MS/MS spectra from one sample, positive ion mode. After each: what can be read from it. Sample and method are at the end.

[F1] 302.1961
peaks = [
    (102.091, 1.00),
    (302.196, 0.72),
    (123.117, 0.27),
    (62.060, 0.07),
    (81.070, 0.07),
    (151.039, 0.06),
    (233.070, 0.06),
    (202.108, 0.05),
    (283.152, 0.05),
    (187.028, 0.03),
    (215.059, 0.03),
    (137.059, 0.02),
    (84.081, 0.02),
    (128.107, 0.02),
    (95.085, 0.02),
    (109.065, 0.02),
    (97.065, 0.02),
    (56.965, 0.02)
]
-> [M+H]+ of C15H27NO5; best candidate, uncertain: CC1(C)CC(OC(=O)CCC(=O)O)CC(C)(C)N1CCO. Confidence 0.68. Observed at 40 s.
Assigned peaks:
- 62.060: C2H8NO+
- 81.070: C6H9+
- 102.091: C5H12NO+
- 123.117: C9H15+ (loss of C6H13NO5)
- 151.039: C8H7O3+ (loss of C7H21NO2)
- 202.108: C9H16NO4+ (loss of C6H12O)
- 302.196: C15H28NO5+ precursor
Candidates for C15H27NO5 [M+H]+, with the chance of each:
- CC1(C)CC(OC(=O)CCC(=O)O)CC(C)(C)N1CCO: 68%
- other: 32%

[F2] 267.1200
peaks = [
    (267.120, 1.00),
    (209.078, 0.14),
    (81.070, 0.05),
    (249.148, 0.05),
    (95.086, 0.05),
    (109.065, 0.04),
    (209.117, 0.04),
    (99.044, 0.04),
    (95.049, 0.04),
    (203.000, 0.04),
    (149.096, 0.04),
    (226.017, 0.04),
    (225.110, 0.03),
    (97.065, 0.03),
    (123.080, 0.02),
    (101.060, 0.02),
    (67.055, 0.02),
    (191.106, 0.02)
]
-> Ion formula probably C12H20NaO5+. Confidence 0.59. Observed at 40 s.
Assigned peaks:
- 67.055: C5H7+
- 81.070: C6H9+ (loss of C6H11NaO5)
- 95.049: C6H7O+ (loss of C6H13NaO4)
- 95.086: C7H11+ (loss of C5H9NaO5)
- 97.065: C6H9O+ (loss of C6H11NaO4)
- 99.044: C5H7O2+ (loss of C7H13NaO3)
- 101.060: C5H9O2+ (loss of C7H11NaO3)
- 109.065: C7H9O+ (loss of C5H11NaO4)
- 149.096: C10H13O+ (loss of C2H7NaO4)
- 191.106: C12H15O2+ (loss of H5NaO3)
- 209.078: C9H14NaO4+ (loss of C3H6O)
- 209.117: C12H17O3+ (loss of H3NaO2)
- 225.110: C10H18NaO4+ (loss of C2H2O)
- 267.120: C12H20NaO5+ precursor

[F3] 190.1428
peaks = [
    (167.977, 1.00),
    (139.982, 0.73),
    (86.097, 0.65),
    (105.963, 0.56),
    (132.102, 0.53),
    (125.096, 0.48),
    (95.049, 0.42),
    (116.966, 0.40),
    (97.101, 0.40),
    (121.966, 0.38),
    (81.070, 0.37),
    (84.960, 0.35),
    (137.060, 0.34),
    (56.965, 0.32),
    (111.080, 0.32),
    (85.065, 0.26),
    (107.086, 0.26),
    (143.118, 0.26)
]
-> Composition C9H20NO3+; not identified further. This scan alone may not settle the call. Observed at 40 s.

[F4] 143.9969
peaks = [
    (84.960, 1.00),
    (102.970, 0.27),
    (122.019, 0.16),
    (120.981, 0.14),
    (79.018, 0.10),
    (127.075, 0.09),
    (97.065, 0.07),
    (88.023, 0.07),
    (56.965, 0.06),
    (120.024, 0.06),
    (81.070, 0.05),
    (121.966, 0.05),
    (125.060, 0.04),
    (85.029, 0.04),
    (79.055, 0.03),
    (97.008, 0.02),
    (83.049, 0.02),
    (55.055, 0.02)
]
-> Reads as inorganic or metal-containing ion. Confidence 0.80. Observed at 40 s.

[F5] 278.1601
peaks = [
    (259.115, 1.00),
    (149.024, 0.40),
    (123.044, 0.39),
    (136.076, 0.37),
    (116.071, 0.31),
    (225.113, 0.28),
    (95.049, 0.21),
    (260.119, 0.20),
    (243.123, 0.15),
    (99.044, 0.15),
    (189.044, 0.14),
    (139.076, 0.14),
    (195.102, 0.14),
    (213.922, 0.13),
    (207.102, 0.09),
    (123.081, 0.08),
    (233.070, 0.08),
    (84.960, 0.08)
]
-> Composition C12H24NO6+; not identified further. This scan alone may not settle the call. Confidence 0.95. Observed at 40 s.
Assigned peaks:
- 95.049: C6H7O+ (loss of C6H17NO5)
- 99.044: C5H7O2+ (loss of C7H17NO4)
- 123.044: C7H7O2+ (loss of C5H17NO4)
- 139.076: C8H11O2+ (loss of C4H13NO4)
- 149.024: C8H5O3+ (loss of C4H19NO3)
- 195.102: C11H15O3+ (loss of CH9NO3)
- 207.102: C12H15O3+ (loss of H9NO3)
- 225.113: C12H17O4+ (loss of 2 H2O + NH3)
- 243.123: C12H19O5+ (loss of H2O + NH3)

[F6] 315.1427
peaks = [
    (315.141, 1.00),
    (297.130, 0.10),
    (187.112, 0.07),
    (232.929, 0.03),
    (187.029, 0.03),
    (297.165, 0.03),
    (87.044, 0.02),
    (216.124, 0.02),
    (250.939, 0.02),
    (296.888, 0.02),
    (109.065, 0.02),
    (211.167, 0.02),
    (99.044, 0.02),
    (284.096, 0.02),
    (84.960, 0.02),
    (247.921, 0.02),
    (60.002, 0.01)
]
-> By mass alone: 109.065 C7H9O+, 87.044 C4H7O2+. No confident formula. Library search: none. Observed at 41 s.

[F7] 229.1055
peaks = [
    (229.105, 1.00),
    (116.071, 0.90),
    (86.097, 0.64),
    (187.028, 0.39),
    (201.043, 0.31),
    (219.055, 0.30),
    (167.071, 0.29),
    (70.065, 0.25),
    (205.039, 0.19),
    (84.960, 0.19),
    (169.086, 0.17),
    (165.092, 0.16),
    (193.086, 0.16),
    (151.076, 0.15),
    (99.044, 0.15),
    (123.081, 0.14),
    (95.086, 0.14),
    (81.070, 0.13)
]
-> By mass alone: 95.086 C7H11+, 86.097 C5H12N+, 81.070 C6H9+, 70.065 C4H8N+. Possible markers: 86.097 (leucine or isoleucine immonium), 70.065 (proline immonium). No confident formula. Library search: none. Observed at 41 s.

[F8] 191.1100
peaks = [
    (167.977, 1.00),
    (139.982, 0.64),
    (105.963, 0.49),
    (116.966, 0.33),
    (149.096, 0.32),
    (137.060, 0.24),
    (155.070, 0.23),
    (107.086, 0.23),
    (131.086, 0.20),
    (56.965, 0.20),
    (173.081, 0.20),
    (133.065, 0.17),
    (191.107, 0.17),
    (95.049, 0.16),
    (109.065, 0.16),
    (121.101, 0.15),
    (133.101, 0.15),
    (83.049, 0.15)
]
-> No confident formula. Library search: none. Observed at 42 s.

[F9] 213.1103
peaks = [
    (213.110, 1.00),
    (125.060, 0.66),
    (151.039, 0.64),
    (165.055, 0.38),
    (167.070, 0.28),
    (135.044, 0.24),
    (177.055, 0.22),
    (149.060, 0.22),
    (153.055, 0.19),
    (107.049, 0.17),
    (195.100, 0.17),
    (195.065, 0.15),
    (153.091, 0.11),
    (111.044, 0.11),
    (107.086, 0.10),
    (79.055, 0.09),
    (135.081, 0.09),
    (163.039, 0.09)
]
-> Ion formula probably C9H18NaO4+. This spectrum alone may not be enough to confirm it. Observed at 42 s.

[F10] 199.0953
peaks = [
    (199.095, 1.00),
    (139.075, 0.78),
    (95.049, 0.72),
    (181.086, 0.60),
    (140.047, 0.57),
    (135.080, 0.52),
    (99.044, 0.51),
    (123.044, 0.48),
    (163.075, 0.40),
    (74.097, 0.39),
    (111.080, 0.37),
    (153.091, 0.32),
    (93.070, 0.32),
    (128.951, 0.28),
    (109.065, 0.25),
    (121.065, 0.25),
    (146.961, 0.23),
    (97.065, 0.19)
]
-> Mass differences fit H2O to 181.086, 2 H2O to 163.075, C2H4O2 to 139.075, CH2O2 + H2O to 135.080. By mass alone: 93.070 C7H9+. No confident formula. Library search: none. Observed at 43 s.

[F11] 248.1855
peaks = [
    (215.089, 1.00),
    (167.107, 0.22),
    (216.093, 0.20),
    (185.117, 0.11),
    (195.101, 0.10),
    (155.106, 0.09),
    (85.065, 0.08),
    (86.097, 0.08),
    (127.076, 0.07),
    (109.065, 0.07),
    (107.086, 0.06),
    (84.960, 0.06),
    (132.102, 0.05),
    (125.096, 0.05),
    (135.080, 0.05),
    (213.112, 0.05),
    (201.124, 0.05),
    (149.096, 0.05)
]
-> C12H26NO4+; most likely C12H22O4 as [M+NH4]+. No structure assigned. Some main peaks are unassigned, so the spectrum may be mixed. Observed at 44 s.

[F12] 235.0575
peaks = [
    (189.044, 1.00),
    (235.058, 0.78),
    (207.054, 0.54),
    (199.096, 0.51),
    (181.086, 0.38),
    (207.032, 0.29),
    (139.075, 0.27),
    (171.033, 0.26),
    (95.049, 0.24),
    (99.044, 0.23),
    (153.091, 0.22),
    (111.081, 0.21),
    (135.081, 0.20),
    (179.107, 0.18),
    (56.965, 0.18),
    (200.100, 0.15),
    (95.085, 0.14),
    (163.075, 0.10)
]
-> Ion formula probably C10H12NaO5+. This scan alone may not settle the call. Some main peaks are unassigned, so the spectrum may be mixed. Observed at 45 s.

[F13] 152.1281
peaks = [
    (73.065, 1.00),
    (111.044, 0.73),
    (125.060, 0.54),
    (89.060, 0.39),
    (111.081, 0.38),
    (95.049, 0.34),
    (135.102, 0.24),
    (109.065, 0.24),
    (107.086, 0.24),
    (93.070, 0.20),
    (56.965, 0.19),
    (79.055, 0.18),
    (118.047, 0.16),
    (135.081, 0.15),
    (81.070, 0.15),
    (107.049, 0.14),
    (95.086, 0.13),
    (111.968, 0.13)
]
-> [M+NH4]+ of C6H14O3; best candidate, uncertain: 2-(2-Ethoxyethoxy)ethanol, CCOCCOCCO. Some main peaks are unassigned, so the spectrum may be mixed. Observed at 45 s.

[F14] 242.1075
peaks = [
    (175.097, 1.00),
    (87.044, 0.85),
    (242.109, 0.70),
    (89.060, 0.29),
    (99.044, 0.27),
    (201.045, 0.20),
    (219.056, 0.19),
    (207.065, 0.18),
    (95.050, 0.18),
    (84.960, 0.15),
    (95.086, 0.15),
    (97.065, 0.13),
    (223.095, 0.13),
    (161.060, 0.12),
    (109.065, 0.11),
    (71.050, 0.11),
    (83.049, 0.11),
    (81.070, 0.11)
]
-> By mass alone: 109.065 C7H9O+, 95.086 C7H11+, 95.050 C6H7O+, 89.060 C4H9O2+, 83.049 C5H7O+, 81.070 C6H9+, 71.050 C4H7O+. Possible markers: 89.060 (polyethylene glycol unit). No confident formula. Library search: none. Observed at 45 s.

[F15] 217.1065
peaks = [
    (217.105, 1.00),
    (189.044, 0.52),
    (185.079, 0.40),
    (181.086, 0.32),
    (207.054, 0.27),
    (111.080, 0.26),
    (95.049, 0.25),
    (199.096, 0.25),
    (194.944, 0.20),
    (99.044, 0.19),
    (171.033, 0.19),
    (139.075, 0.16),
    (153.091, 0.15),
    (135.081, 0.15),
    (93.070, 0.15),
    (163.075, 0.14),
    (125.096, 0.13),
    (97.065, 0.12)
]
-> Mass differences fit H2O to 199.096, 2 H2O to 181.086, 3 H2O to 163.075, CH2O2 + H2O to 153.091. By mass alone: 93.070 C7H9+. No confident formula. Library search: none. Observed at 46 s.

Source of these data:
Organism or sample type: Homo sapiens
Acquired on: Q Exactive
Study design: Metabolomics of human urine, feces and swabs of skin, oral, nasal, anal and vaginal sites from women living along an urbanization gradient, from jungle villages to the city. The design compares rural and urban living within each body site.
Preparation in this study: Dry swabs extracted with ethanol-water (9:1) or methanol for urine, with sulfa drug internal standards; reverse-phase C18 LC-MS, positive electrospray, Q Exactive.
Sample: extract: ethanol-water (9:1); material: vagina; method: C18 positive ESI, Q Exactive; clinical group: healthy
Project: Amerindians UrbanizationGradient
